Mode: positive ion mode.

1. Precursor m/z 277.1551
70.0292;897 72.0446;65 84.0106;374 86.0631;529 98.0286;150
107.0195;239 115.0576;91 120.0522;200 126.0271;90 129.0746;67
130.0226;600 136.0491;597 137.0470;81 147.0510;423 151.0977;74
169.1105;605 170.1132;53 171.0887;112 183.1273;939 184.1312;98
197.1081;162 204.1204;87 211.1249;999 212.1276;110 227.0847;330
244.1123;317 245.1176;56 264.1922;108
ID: By mass alone: 72.0446 C3H6NO+, 70.0292 C3H4NO+. It comes off at 2.6 min.

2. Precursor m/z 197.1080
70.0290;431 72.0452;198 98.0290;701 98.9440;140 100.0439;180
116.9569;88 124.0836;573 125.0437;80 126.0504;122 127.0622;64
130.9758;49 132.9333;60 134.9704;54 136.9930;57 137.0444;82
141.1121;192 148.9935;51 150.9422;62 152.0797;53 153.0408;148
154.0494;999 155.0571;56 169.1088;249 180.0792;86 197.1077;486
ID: Not annotated. It comes off at 3.9 min.

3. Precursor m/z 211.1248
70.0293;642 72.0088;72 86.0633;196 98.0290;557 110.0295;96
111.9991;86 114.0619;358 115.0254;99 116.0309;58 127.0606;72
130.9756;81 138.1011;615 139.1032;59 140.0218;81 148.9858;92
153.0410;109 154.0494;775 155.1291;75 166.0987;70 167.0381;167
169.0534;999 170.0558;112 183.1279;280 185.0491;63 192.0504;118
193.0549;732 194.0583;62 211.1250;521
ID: No confident match or formula. It comes off at 4.0 min.

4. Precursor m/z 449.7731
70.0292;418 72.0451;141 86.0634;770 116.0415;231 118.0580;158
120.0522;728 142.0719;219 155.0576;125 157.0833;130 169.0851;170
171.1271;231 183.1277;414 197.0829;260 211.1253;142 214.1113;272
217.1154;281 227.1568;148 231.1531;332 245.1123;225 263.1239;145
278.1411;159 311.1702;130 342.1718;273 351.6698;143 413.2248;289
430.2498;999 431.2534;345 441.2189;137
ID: By mass alone: 70.0292 C3H4NO+. It comes off at 3.3 min.

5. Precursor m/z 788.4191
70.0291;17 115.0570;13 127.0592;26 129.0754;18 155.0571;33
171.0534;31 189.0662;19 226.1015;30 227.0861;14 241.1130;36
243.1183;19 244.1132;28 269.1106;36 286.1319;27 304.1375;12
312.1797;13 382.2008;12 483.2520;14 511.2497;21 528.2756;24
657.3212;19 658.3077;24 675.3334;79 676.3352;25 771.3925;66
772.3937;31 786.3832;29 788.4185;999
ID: Losses from the precursor: NH3 to 771.3925. By mass alone: 70.0291 C3H4NO+. It comes off at 2.6 min.

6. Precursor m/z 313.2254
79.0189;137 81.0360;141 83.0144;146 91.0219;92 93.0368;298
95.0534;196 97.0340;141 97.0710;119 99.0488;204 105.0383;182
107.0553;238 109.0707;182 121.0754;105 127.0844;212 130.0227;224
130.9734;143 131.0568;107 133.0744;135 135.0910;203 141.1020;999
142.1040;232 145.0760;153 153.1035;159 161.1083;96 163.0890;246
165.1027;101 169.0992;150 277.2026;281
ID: Losses from the precursor: 2 H2O to 277.2026. By mass alone: 165.1027 C9H13N2O+, 141.1020 C7H13N2O+. It comes off at 4.1 min.

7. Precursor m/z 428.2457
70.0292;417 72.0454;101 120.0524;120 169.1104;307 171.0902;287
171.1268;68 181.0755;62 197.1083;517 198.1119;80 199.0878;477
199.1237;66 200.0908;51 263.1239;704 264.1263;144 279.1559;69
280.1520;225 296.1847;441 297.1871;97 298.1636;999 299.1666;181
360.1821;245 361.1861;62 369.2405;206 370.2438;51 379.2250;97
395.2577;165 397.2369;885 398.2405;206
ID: Losses from the precursor: C5H8 to 360.1821. By mass alone: 70.0292 C3H4NO+. It comes off at 3.3 min.

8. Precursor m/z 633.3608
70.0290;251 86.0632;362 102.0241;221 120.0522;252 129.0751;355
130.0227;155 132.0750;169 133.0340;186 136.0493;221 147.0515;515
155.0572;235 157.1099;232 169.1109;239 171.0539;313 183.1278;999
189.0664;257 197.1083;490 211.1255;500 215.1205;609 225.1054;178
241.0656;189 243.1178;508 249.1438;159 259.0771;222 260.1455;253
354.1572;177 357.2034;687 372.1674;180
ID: By mass alone: 70.0290 C3H4NO+. It comes off at 2.8 min.

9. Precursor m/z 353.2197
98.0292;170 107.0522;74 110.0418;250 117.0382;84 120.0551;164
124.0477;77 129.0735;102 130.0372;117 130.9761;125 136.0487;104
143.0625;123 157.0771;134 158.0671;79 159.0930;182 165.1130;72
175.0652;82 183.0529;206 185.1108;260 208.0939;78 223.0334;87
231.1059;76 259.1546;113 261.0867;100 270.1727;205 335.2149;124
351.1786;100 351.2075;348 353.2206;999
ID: By mass alone: 165.1130 C8H13N4+. It comes off at 4.1 min.

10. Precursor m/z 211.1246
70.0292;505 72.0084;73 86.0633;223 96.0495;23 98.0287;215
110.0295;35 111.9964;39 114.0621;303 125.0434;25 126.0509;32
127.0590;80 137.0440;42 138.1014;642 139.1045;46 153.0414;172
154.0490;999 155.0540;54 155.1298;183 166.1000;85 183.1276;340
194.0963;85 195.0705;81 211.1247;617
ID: No annotation. It comes off at 2.7 min.

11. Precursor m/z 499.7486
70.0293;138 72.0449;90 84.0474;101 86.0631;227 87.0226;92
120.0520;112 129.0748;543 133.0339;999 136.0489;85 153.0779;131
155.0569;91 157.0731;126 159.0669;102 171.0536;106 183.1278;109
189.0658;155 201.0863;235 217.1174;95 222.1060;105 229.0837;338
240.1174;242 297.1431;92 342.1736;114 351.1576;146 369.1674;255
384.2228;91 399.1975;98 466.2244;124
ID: By mass alone: 159.0669 C8H7N4+, 72.0449 C3H6NO+, 70.0293 C3H4NO+. It comes off at 2.8 min.

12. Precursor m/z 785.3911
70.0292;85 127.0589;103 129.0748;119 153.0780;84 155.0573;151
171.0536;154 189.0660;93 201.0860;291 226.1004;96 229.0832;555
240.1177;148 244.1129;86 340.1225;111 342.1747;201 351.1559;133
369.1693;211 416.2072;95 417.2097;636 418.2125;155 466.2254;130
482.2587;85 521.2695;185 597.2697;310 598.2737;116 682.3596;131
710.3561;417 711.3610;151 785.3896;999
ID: Losses from the precursor: C2H5NO2 to 710.3561. By mass alone: 70.0292 C3H4NO+. It comes off at 2.7 min.

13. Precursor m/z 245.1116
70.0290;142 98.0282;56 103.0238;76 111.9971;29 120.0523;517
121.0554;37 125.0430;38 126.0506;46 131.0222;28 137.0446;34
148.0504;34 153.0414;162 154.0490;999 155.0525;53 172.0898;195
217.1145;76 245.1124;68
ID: Losses from the precursor: C3H9NO2 to 154.0490. By mass alone: 70.0290 C3H4NO+. It comes off at 2.8 min.

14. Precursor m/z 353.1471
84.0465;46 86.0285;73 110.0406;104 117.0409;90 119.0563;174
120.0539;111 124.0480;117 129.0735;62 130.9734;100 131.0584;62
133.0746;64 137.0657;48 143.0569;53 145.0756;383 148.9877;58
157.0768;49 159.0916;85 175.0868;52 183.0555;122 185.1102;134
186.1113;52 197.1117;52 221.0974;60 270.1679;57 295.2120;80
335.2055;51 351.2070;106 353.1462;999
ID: Best ion formula, uncertain: C18H22N2NaO4+. A better scan would help confirm this. It comes off at 4.2 min.

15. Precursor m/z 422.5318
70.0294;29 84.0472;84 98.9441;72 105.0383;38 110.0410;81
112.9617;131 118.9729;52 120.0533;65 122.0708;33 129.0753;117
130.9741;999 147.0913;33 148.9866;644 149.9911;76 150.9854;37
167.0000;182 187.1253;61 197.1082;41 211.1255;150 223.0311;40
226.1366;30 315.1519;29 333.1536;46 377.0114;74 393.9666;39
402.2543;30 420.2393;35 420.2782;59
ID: Likely inorganic or metal-containing ion. (p = 0.80). It comes off at 4.4 min.

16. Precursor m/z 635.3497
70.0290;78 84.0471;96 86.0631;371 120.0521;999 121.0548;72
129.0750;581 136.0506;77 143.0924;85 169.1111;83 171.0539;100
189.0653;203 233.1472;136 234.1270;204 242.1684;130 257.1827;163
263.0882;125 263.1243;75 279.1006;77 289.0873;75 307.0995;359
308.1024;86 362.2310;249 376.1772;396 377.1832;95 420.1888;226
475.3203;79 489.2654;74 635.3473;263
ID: By mass alone: 143.0924 C5H11N4O+, 70.0290 C3H4NO+. It comes off at 3.9 min.

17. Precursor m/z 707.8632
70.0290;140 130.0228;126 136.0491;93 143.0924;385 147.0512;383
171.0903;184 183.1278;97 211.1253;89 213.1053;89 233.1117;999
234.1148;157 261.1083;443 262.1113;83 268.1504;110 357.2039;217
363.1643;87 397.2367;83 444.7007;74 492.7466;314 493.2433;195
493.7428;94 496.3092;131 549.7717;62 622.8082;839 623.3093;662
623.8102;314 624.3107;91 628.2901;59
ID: By mass alone: 143.0924 C5H11N4O+, 70.0290 C3H4NO+. It comes off at 2.8 min.

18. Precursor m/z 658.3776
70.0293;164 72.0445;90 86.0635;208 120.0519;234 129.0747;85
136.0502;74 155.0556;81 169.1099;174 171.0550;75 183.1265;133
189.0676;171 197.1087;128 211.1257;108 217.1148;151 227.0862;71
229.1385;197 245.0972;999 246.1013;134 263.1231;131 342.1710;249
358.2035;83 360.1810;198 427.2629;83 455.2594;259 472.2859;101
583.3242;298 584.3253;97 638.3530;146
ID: By mass alone: 136.0502 C6H6N3O+, 72.0445 C3H6NO+. It comes off at 3.7 min.

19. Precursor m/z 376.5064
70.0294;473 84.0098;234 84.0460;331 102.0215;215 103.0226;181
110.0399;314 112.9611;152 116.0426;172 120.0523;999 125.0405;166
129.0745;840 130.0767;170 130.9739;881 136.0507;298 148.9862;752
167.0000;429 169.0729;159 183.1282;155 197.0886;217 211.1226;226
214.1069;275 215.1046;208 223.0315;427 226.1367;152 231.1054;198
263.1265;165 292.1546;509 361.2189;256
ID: Likely inorganic or metal-containing ion. A better scan would help confirm this. (p = 0.76). It comes off at 4.3 min.

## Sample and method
Sample origin: Staphylococcus sp.
MS platform: impact HD
Extract: SPE HLB, 100% MeOH elution
Medium: TSB
Material: culture extract of skin isolate
Setting: human skin isolate
Dataset: Human Skin Microbiome Isolates
Tags: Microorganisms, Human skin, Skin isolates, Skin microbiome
